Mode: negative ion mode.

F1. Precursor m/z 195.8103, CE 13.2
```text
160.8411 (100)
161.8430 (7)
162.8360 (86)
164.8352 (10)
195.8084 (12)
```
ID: Likely inorganic or metal-containing ion. (p = 0.80). RT 355 s.

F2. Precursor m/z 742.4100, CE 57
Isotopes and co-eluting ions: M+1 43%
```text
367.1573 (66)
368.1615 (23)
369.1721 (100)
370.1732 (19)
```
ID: Ranked ion formulas (unconfirmed): C34H65NO14P- 0.52. RT 358 s.

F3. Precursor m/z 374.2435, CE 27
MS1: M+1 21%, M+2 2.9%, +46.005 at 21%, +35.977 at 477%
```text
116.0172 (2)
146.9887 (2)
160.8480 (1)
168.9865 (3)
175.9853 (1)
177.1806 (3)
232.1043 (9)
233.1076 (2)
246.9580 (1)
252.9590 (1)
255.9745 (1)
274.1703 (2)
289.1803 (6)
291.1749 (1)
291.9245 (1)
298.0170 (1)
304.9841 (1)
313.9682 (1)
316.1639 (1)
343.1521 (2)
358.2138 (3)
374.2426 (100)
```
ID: Best ion formula, uncertain: C21H32N3O3-. Another ion of the same compound would help confirm this. RT 360 s.

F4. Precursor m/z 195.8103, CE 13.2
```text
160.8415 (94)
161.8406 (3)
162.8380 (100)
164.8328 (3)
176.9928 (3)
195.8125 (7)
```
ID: Likely inorganic or metal-containing ion. (p = 0.80). RT 368 s.

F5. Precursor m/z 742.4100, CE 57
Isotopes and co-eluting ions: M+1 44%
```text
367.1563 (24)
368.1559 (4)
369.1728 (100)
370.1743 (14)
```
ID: Ranked ion formulas (unconfirmed): C34H65NO14P- 0.60; C41H60NO11- 0.15. RT 368 s.

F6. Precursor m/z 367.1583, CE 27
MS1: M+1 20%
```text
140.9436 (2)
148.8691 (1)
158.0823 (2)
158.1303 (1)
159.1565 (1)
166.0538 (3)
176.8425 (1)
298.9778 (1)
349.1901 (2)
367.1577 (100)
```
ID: Best ion formula, uncertain: C19H27O5S-. This scan alone may not settle the call. RT 370 s.

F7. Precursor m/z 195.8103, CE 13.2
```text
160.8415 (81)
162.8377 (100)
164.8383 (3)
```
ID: Likely inorganic or metal-containing ion. (p = 0.80). RT 390 s.

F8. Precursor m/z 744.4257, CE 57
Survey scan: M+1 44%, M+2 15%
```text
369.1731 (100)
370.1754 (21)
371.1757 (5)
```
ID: Ranked ion formulas (unconfirmed): C34H67NO14P- 0.72; C41H62NO11- 0.18. RT 391 s.

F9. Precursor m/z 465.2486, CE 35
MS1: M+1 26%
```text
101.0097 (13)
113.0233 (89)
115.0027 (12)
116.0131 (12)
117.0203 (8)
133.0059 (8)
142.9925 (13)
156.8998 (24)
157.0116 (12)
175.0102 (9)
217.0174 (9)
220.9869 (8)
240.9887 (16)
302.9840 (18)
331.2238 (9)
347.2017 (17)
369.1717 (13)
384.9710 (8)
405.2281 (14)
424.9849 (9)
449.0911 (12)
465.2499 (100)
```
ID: Precursor loses C2H4O2 to 405.2281. Fragments with one fitting formula: 115.0027 C4H3O4-, 113.0233 C5H5O3-. Possible markers: 113.0233 (hexuronic acid or hexose fragment). RT 396 s.

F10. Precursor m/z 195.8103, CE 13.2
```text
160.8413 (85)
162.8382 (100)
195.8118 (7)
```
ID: Likely inorganic or metal-containing ion. (p = 0.80). RT 400 s.

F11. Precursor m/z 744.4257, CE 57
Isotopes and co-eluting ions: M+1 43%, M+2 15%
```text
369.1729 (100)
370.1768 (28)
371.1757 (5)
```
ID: Ranked ion formulas (unconfirmed): C34H67NO14P- 0.53; C41H62NO11- 0.25. RT 412 s.

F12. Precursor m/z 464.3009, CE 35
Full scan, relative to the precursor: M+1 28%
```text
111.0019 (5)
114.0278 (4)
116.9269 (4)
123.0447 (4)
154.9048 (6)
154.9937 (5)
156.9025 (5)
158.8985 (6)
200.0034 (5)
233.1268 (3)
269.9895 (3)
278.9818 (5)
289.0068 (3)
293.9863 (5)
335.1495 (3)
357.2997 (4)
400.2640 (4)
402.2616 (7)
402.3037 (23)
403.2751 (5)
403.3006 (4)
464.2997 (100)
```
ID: Fragments with one fitting formula: 123.0447 C7H7O2-. RT 415 s.

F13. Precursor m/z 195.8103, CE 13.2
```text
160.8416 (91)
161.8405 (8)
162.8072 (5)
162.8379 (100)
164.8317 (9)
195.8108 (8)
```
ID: Likely inorganic or metal-containing ion. (p = 0.80). RT 422 s.

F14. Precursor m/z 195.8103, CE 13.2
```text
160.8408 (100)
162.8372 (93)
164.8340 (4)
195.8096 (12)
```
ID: Likely inorganic or metal-containing ion. (p = 0.80). RT 432 s.

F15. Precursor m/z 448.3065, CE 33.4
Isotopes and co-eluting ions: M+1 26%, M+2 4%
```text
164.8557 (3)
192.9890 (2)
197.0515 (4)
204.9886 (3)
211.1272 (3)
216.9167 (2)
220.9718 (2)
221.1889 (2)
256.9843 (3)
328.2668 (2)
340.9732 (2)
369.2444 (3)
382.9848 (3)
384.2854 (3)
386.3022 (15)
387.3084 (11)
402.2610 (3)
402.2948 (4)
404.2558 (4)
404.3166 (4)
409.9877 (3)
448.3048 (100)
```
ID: Best ion formula, uncertain: C26H42NO5-. This scan alone may not settle the call. RT 438 s.

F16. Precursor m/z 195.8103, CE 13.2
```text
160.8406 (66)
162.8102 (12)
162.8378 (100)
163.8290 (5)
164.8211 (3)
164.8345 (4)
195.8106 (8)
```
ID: Likely inorganic or metal-containing ion. (p = 0.80). RT 443 s.

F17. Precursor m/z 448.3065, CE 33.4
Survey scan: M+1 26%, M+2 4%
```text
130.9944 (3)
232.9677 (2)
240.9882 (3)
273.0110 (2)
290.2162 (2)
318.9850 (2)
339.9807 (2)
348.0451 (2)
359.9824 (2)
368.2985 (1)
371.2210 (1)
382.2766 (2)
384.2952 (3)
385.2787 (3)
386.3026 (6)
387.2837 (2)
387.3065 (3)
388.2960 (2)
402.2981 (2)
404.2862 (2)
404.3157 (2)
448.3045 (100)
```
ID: Best ion formula, uncertain: C26H42NO5-. This scan alone may not settle the call. RT 450 s.

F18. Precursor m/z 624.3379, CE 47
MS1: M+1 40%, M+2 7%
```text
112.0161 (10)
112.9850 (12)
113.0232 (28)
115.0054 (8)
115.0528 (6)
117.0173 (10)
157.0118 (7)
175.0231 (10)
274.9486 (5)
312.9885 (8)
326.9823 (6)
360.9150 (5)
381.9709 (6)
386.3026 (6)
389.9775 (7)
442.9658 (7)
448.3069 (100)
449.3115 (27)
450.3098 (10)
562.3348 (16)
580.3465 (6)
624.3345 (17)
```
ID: Best ion formula, uncertain: C32H50NO11-. This scan alone may not settle the call. RT 454 s.

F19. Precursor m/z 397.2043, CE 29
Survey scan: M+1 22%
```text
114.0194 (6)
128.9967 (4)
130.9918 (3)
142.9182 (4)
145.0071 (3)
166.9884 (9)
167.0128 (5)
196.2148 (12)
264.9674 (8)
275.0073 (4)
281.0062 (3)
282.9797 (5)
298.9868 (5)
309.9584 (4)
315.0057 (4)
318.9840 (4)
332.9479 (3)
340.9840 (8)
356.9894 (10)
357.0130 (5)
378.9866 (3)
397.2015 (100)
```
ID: Fragments with one fitting formula: 114.0194 C4H4NO3-. RT 457 s.

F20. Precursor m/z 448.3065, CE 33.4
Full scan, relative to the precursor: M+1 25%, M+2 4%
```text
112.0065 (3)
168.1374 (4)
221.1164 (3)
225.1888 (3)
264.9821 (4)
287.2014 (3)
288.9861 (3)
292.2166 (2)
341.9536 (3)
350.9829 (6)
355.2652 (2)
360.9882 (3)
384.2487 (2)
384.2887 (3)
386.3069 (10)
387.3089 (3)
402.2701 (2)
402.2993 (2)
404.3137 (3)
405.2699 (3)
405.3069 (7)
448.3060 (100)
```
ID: Best ion formula, uncertain: C26H42NO5-. This scan alone may not settle the call. RT 460 s.

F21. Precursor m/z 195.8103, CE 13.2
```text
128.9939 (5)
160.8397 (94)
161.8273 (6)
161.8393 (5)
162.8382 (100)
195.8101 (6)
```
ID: Likely inorganic or metal-containing ion. (p = 0.80). RT 464 s.

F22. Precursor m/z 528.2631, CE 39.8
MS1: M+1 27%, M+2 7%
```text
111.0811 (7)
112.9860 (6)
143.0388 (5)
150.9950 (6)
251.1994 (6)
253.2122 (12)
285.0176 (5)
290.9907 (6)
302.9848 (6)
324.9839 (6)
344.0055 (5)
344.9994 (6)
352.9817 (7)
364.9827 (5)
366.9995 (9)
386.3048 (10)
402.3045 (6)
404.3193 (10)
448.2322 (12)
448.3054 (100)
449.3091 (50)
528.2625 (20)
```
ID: Precursor loses SO3 to 448.3054. Fragments with one fitting formula: 111.0811 C7H11O-. RT 471 s.

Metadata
Organism or sample type: Homo sapiens
MS platform: Agilent 6550 QTOF
Study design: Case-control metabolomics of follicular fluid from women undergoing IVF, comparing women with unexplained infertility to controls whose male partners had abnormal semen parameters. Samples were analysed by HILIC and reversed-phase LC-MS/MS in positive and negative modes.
This injection: clinical group: unexplained infertility; material: follicular fluid; method: RPLC negative mode; sample source: Follicular fluid; fertility status: UI
Title: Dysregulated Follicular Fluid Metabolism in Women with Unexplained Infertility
